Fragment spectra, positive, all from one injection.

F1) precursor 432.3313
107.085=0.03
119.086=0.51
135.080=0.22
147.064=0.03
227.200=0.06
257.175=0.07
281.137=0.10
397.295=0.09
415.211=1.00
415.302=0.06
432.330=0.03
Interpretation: Best ion formula, uncertain: C23H46NO6+. Some main peaks are unassigned, so the spectrum may be mixed. RT 1.2 min.

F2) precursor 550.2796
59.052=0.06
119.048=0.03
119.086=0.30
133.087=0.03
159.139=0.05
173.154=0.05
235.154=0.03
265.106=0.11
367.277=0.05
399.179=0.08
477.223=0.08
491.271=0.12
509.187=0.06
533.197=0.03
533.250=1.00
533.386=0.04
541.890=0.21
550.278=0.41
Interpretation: Best ion formula, uncertain: C32H40NO7+. RT 1.2 min.
Assigned peaks: 550.278: C32H40NO7+ precursor; 533.250: C32H37O7+; 399.179: C23H27O6+; 265.106: C14H17O5+; 173.154: C10H21O2+; 159.139: C9H19O2+; 119.086: C9H11+

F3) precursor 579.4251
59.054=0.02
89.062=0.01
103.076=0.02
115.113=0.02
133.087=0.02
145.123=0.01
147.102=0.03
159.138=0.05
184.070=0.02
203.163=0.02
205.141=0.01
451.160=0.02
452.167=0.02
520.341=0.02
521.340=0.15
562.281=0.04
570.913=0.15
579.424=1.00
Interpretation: By mass alone: 159.138 C9H19O2+, 147.102 C7H15O3+, 133.087 C6H13O3+, 103.076 C5H11O2+. No formula scored well. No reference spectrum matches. RT 1.3 min.

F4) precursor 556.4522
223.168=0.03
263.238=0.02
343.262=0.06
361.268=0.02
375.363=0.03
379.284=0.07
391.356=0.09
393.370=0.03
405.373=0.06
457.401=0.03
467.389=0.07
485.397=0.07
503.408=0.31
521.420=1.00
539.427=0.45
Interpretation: Best ion formula, uncertain: C32H62NO6+. RT 1.3 min.
Assigned peaks: 521.420: C32H57O5+; 503.408: C32H55O4+; 485.397: C32H53O3+; 467.389: C32H51O2+; 405.373: C27H49O2+; 391.356: C26H47O2+
Chance of each structure for C32H58O6 [M+NH4]+: 34% 13,20-dioxodotriacontanedioic acid, O=C(O)CCCCCCCCCCCC(=O)CCCCCCC(=O)CCCCCCCCCCCC(=O)O; 66% other

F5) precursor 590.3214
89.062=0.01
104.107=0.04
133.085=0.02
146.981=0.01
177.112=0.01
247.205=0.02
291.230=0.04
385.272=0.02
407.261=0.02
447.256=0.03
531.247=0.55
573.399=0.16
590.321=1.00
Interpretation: Likely the lipid LPC 22:6 (C30H50NO7P, [M+Na]+). RT 1.3 min.
Assigned peaks: 590.321: C30H50NNaO7P+ precursor; 531.247: C27H41NaO7P+; 104.107: C5H14NO+

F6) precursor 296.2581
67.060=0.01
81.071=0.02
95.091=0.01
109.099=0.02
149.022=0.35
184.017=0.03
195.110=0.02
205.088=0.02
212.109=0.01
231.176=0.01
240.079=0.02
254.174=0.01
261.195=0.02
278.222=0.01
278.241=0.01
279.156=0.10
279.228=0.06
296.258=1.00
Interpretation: Best ion formula, uncertain: C18H34NO2+. A better scan would help confirm this. RT 1.3 min.

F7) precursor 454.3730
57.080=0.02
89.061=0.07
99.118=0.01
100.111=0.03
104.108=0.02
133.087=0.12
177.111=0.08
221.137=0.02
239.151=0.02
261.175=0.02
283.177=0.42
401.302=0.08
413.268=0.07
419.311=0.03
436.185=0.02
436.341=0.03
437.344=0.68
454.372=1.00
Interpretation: Best ion formula, uncertain: C23H52NO7+. A better scan would help confirm this. RT 1.3 min.

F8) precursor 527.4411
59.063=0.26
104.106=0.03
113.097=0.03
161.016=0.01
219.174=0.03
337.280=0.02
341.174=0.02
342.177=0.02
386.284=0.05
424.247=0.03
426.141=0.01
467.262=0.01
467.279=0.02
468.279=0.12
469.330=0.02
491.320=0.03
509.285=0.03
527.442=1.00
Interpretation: By mass alone: 113.097 C7H13O+, 104.106 C5H14NO+. No formula scored well. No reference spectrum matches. RT 1.4 min.

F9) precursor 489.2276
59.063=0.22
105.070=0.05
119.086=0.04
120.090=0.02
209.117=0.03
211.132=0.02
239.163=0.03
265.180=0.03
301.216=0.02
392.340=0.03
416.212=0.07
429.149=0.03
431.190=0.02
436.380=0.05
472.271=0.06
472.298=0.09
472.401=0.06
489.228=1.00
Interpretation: By mass alone: 119.086 C9H11+, 105.070 C8H9+. No formula scored well. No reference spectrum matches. RT 1.4 min.

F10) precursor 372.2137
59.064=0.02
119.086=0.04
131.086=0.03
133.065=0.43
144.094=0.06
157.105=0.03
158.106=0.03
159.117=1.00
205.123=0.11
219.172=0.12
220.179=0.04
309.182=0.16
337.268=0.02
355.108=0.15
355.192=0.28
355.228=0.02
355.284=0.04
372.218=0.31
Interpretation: Best ion formula, uncertain: C22H30NO4+. RT 1.5 min.
Assigned peaks: 372.218: C22H30NO4+ precursor; 355.192: C22H27O4+; 205.123: C13H17O2+; 159.117: C12H15+; 133.065: C9H9O+; 119.086: C9H11+

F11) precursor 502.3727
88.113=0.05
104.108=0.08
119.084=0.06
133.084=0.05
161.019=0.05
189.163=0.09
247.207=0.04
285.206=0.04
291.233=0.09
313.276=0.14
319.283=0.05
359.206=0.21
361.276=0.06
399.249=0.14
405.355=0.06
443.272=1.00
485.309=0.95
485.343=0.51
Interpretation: Best ion formula, uncertain: C27H52NO7+. A better scan would help confirm this. RT 1.6 min.

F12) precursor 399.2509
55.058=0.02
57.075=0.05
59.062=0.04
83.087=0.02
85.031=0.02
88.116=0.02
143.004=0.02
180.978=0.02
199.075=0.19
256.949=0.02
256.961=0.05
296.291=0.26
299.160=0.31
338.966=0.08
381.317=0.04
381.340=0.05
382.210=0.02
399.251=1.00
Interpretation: [M+H]+ of C18H39O7P, probably Tri(butoxyethyl)phosphate, CCCCOCCOP(=O)(OCCOCCCC)OCCOCCCC. RT 1.6 min.

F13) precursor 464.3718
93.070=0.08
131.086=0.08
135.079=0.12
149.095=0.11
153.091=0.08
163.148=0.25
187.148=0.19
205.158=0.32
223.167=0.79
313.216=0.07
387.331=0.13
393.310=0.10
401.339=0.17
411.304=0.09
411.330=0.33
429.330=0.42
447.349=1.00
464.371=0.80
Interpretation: Composition C28H50NO4+; not identified further. A better scan would help confirm this. RT 1.6 min.

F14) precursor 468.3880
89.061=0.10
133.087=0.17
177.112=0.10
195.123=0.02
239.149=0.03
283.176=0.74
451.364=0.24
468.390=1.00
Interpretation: [M+NH4]+ of C24H50O7; a weak lead is Hexaethylene glycol monododecyl ether, CCCCCCCCCCCCOCCOCCOCCOCCOCCOCCO or something close to it. Likely class: Organooxygen compounds. RT 1.6 min.
Assigned peaks: 468.390: C24H54NO7+ precursor; 451.364: C24H51O7+; 283.176: C12H27O7+
Chance of each structure for C24H50O7 [M+NH4]+: 27% Hexaethylene glycol monododecyl ether, CCCCCCCCCCCCOCCOCCOCCOCCOCCOCCO; 4% CCCCCCCCCCC(C)OCCOCCOCCOCCOCCOCCO (in silico); 3% CCCCCCCC(CCCC)OCCOCCOCCOCCOCCOCCO; 66% other

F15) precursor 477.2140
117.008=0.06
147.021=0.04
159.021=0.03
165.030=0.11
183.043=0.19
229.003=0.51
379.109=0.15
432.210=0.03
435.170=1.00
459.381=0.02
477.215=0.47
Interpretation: Best ion formula, uncertain: C22H39O7P2+. Likely class: Benzene and substituted derivatives. RT 1.6 min.
Assigned peaks: 477.215: C22H39O7P2+ precursor; 435.170: C19H33O7P2+; 379.109: C15H25O7P2+; 229.003: C5H11O6P2+

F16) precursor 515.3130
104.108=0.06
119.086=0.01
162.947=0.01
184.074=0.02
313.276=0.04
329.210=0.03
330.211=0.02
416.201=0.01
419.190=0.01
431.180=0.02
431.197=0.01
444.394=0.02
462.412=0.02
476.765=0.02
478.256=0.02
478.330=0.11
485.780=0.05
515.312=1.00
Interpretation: By mass alone: 119.086 C9H11+. No formula scored well. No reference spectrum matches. RT 1.6 min.

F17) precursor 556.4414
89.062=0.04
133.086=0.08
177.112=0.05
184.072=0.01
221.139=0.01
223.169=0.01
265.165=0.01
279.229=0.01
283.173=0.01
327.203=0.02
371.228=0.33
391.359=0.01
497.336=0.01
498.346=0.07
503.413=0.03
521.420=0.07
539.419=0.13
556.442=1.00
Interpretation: [M+NH4]+ of C28H58O9; a weak lead is Octaethylene glycol monododecyl ether, CCCCCCCCCCCCOCCOCCOCCOCCOCCOCCOCCOCCO or something close to it. Likely class: Organooxygen compounds. RT 1.7 min.
Assigned peaks: 556.442: C28H62NO9+ precursor; 539.419: C28H59O9+; 371.228: C16H35O9+; 327.203: C14H31O8+; 221.139: C10H21O5+; 177.112: C8H17O4+; 133.086: C6H13O3+
Chance of each structure for C28H58O9 [M+NH4]+: 60% Octaethylene glycol monododecyl ether, CCCCCCCCCCCCOCCOCCOCCOCCOCCOCCOCCOCCO; 3% CCCCCCCCCCC(C)OCCOCCOCCOCCOCCOCCOCCOCCO (in silico); 37% other

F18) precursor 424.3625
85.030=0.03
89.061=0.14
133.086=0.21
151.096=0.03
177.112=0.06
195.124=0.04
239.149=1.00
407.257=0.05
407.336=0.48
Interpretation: Losses from the precursor: NH3 to 407.336. By mass alone: 133.086 C6H13O3+. No formula scored well. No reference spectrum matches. RT 1.7 min.

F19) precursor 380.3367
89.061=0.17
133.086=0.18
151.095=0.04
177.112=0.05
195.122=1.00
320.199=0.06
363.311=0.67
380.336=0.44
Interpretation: Likely 3,6,9,12-Tetraoxatetracosan-1-ol, CCCCCCCCCCCCOCCOCCOCCOCCO or a close isomer (C20H42O5, [M+NH4]+). Likely class: Organooxygen compounds. RT 1.7 min.
Assigned peaks: 380.336: C20H46NO5+ precursor; 363.311: C20H43O5+; 195.122: C8H19O5+
Chance of each structure for C20H42O5 [M+NH4]+: 79% 3,6,9,12-Tetraoxatetracosan-1-ol, CCCCCCCCCCCCOCCOCCOCCOCCO; 4% 2-[2-[2-[2-(3-methylundecoxy)ethoxy]ethoxy]ethoxy]ethanol, CCCCCCCCC(C)CCOCCOCCOCCOCCO; 17% other

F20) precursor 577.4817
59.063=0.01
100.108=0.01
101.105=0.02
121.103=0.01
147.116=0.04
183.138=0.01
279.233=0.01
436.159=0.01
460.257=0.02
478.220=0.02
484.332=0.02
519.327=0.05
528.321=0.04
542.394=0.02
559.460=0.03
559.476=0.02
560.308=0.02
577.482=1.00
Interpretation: Best ion formula, uncertain: C36H65O5+. RT 1.7 min.

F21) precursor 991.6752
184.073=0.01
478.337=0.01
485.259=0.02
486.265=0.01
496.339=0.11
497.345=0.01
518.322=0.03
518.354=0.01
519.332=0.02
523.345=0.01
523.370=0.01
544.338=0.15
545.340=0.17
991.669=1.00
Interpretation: Best ion formula, uncertain: C48H101N2O14P2+. This ion alone may not settle the call. RT 1.7 min.

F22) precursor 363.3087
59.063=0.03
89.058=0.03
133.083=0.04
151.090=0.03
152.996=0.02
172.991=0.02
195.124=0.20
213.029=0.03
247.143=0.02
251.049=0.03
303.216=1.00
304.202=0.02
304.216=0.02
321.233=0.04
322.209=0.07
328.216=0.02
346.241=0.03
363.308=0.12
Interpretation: Composition C20H43O5+; not identified further. A better scan would help confirm this. RT 1.8 min.

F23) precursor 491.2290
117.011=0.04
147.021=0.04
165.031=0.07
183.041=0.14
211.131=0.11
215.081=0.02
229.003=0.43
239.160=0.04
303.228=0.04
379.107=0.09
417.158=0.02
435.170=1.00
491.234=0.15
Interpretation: Best ion formula, uncertain: C23H41O7P2+. Likely class: Benzene and substituted derivatives. RT 1.9 min.
Assigned peaks: 491.234: C23H41O7P2+ precursor; 435.170: C19H33O7P2+; 379.107: C15H25O7P2+; 229.003: C5H11O6P2+; 165.031: C5H10O4P+; 147.021: C5H8O3P+

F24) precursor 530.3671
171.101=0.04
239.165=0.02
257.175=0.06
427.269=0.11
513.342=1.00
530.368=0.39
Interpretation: C28H52NO8+; most likely C28H48O8 as [M+NH4]+. No structure assigned. RT 1.9 min.
Assigned peaks: 530.368: C28H52NO8+ precursor; 513.342: C28H49O8+; 427.269: C23H39O7+; 257.175: C14H25O4+; 171.101: C9H15O3+
Chance of each structure for C28H48O8 [M+NH4]+: 14% CC1(C)COC(=O)CCCCCCCC(=O)OCC(C)(C)COC(=O)CCCCCCCC(=O)OC1 (in silico); 86% other

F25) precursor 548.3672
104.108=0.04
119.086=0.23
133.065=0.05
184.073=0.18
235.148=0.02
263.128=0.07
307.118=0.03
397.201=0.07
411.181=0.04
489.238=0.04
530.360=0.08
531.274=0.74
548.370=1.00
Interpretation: Composition C28H55NO7P+; not identified further. RT 2.0 min.

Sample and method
Organism: Homo sapiens
Study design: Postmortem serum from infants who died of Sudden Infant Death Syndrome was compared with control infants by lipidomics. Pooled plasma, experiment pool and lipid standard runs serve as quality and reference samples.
Method: positive mode
Clinical group: Sudden Infant Death Syndrome
Material: postmortem serum
Study: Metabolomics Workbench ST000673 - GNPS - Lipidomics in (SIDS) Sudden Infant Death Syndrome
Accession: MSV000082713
